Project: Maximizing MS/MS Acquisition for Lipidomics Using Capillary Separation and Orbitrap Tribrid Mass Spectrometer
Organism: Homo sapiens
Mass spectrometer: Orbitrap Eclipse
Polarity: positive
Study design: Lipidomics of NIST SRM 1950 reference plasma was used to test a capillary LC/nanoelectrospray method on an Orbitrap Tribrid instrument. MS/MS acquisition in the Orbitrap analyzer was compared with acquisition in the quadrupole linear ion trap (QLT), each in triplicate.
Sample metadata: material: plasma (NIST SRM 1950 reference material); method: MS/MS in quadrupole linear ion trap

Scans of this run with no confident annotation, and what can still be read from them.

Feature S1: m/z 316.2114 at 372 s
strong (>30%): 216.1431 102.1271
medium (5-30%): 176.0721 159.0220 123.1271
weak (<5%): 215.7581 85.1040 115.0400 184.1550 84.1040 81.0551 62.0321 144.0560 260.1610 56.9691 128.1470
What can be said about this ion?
Tentative composition C16H30NO5+. A better scan would help confirm this. Some main peaks are unassigned, so the spectrum may be mixed.

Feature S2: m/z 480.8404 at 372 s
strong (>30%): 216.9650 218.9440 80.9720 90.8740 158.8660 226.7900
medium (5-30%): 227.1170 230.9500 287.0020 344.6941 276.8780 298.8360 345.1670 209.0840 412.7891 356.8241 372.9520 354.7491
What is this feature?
Reads as inorganic or metal-containing ion.

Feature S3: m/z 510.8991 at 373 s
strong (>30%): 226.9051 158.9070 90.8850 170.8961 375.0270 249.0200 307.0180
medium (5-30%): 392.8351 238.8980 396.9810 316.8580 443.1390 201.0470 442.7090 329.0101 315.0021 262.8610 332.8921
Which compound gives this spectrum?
Reads as inorganic or metal-containing ion.

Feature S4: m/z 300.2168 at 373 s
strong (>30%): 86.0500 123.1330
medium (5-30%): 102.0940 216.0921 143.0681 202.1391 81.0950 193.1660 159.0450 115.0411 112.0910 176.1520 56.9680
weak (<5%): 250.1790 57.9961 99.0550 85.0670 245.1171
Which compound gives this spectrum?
Tentative composition C16H30NO4+. A better scan would help confirm this. Some main peaks are unassigned, so the spectrum may be mixed.

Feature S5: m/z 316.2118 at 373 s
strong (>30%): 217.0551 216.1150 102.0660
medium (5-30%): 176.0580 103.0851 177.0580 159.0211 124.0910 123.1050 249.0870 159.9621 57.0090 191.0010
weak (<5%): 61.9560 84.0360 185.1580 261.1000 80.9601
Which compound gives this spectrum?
Tentative composition C16H30NO5+. A better scan would help confirm this. Some main peaks are unassigned, so the spectrum may be mixed.

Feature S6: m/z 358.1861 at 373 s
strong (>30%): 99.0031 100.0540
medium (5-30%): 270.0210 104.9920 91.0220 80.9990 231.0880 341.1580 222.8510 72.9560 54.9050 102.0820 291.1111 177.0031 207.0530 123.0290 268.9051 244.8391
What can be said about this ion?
Tentative composition C17H28NO7+. Some main peaks are unassigned, so the spectrum may be mixed.

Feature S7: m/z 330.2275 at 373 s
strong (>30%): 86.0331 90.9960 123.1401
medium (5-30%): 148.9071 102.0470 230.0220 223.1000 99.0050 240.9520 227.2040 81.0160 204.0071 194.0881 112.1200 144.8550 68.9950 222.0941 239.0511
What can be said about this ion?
Tentative composition C17H32NO5+. Some main peaks are unassigned, so the spectrum may be mixed.

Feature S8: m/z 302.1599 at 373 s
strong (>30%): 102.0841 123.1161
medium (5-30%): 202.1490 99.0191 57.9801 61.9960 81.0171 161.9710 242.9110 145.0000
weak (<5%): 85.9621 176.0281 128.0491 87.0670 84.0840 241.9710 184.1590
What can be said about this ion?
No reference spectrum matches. No formula scored well.
